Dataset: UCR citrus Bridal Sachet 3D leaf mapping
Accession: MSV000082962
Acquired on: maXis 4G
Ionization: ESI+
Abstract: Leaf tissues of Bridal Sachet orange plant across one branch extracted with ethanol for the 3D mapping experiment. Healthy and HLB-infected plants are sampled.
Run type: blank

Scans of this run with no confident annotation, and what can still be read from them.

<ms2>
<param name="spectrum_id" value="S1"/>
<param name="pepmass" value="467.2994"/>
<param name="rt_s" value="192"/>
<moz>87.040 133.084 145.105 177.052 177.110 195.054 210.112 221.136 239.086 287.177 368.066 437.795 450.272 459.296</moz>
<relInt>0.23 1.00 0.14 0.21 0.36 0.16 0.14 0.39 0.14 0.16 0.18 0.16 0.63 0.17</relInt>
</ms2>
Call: Precursor loses NH3 to 450.272.

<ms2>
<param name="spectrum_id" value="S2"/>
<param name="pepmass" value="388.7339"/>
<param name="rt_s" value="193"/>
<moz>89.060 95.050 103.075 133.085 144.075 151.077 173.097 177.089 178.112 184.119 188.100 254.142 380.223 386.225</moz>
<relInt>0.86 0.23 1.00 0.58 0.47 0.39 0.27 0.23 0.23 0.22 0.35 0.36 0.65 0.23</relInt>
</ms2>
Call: Small ions: 144.075 C5H10N3O2+, 89.060 C4H9O2+. Commonly read as 89.060 (polyethylene glycol unit), though other structures fit.

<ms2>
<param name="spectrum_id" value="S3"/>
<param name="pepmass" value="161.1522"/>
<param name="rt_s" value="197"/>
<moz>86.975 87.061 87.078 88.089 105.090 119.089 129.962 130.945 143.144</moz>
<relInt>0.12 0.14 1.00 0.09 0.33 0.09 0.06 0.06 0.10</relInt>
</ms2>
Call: Ion formula probably C9H21O2+. A better scan would help confirm this. Much of the strong signal is not assigned to this ion.

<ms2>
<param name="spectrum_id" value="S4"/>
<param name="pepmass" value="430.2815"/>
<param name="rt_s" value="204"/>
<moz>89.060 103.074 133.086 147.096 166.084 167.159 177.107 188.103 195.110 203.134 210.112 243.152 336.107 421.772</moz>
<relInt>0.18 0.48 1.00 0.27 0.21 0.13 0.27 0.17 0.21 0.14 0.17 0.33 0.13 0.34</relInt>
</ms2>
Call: Small ions: 89.060 C4H9O2+. Commonly read as 89.060 (polyethylene glycol unit), though other structures fit.

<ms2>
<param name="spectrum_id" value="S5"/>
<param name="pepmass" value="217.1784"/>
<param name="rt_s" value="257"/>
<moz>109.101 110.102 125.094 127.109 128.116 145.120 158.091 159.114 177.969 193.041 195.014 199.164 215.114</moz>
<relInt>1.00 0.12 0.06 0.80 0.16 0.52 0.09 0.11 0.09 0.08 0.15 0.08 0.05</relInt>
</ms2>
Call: Composition C12H25O3+; not identified further. A better scan would help confirm this. Much of the strong signal is not assigned to this ion.

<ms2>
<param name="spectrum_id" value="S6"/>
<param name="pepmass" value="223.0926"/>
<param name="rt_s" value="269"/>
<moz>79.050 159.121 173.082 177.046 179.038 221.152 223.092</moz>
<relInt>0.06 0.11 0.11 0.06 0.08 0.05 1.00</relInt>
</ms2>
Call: Ion formula probably C10H16NaO4+. Another ion of the same compound would help confirm this.

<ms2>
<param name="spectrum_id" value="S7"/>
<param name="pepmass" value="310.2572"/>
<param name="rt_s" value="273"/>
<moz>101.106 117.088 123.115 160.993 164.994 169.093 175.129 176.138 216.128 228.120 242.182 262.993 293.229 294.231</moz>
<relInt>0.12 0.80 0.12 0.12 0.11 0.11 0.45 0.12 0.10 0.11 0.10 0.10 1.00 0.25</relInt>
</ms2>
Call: Composition C15H36NO5+; not identified further. A better scan would help confirm this. Much of the strong signal is not assigned to this ion.

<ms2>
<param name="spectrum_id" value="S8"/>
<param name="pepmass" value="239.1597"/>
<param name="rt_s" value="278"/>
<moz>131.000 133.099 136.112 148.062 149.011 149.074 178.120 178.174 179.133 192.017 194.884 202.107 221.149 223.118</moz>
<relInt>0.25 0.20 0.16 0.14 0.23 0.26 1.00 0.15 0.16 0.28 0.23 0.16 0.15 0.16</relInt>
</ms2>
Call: Precursor loses H2O to 221.149. Small ions: 136.112 C9H14N+.

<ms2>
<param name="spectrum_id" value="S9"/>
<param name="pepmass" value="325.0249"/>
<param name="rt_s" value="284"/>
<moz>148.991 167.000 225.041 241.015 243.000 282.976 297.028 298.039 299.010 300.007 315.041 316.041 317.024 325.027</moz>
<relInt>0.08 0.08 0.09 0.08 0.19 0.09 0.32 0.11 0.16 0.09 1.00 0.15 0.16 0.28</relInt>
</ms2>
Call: Precursor loses CO to 297.028.

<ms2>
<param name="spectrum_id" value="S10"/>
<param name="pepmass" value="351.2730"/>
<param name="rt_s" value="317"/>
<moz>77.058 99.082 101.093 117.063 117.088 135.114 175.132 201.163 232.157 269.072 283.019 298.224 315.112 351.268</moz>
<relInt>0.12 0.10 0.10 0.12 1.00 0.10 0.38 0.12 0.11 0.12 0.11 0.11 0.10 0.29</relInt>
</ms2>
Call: Small ions: 99.082 C6H11O+, 77.058 C3H9O2+.

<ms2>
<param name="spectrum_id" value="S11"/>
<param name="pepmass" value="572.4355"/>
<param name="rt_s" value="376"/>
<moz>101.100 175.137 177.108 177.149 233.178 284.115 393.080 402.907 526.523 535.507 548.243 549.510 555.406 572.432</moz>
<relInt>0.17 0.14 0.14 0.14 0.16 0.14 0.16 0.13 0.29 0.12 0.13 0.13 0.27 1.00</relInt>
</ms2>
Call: Ion formula probably C28H62NO10+. This spectrum alone may not be enough to confirm it. Much of the strong signal is not assigned to this ion.

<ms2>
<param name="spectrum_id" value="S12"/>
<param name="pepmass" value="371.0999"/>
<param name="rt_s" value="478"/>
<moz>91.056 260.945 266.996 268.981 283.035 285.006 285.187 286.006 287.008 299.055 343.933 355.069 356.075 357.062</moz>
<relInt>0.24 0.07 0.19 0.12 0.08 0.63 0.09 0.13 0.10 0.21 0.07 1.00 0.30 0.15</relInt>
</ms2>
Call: Likely siloxane background ion. (p = 0.95)

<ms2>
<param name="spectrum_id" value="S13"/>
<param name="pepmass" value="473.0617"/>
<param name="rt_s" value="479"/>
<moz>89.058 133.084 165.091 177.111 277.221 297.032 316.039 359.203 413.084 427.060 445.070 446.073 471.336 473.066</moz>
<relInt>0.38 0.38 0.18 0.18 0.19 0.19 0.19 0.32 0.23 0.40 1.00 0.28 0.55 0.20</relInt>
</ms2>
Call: Precursor loses C6H8O6 to 297.032. Small ions: 89.058 C4H9O2+. Commonly read as 89.058 (polyethylene glycol unit), though other structures fit.

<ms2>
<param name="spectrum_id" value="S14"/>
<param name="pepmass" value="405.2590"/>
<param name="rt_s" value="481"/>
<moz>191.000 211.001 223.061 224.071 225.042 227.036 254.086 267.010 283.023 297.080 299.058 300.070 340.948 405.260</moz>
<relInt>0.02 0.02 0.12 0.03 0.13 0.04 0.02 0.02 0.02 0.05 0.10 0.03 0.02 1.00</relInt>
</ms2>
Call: Ion formula probably C22H38NaO5+. Another ion of the same compound would help confirm this.

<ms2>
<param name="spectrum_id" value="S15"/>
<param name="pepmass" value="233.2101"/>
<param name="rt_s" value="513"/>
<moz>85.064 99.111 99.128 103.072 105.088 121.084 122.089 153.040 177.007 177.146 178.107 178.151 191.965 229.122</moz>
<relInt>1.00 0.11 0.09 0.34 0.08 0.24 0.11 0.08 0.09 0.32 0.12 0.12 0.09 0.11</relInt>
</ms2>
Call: Precursor loses C4H8 to 177.146. Small ions: 121.084 C5H13O3+.

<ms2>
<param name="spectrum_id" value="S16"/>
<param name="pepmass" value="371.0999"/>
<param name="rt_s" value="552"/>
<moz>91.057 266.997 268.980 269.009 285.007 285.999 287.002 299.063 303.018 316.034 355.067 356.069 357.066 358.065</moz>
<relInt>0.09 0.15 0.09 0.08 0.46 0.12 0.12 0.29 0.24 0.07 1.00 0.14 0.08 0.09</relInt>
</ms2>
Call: Likely siloxane background ion. (p = 0.95)

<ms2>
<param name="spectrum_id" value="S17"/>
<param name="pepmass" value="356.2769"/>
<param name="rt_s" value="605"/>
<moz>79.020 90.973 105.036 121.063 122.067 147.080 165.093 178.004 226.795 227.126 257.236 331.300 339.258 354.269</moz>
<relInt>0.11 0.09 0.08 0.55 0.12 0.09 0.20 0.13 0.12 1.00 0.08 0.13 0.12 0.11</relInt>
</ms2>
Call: Ion formula probably C20H38NO4+. A better scan would help confirm this. (p = 0.86).
Assigned peaks: 227.126 = C12H19O4+ | 147.080 = C10H11O+ | 121.063 = C8H9O+

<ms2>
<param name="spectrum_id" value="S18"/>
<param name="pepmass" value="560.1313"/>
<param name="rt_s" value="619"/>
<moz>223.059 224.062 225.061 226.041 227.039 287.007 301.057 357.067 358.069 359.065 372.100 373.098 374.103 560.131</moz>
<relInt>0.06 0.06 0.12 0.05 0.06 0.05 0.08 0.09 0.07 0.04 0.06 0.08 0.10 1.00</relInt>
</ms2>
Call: No annotation.

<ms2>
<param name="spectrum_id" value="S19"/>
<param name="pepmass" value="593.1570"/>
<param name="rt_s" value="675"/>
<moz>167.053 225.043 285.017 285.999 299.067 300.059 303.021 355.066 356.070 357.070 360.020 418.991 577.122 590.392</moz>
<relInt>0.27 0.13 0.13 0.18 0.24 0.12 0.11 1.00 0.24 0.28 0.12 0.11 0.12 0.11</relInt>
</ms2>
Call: Likely siloxane background ion. A better scan would help confirm this. (p = 0.93)

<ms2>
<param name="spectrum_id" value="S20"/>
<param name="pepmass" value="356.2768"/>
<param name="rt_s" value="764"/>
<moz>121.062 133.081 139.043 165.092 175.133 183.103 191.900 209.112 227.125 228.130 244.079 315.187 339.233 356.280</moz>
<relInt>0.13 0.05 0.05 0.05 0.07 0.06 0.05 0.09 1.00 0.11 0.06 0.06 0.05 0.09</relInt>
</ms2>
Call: Likely CC(C)(C)CC(C)(C)c1ccc(OCCOCCOCCO)cc1 (C20H34O4, [M+NH4]+). Likely class: Benzene and substituted derivatives. A better scan would help confirm this. (p = 0.71).
Structure candidates for C20H34O4 [M+NH4]+, most likely first: 71% CC(C)(C)CC(C)(C)c1ccc(OCCOCCOCCO)cc1 | 29% something else
Assigned peaks: 356.280 = C20H38NO4+ (precursor) | 227.125 = C12H19O4+ from *c1ccc(OCCOCCOCCO)cc1 | 175.133 = C9H19O3+ | 165.092 = C10H13O2+
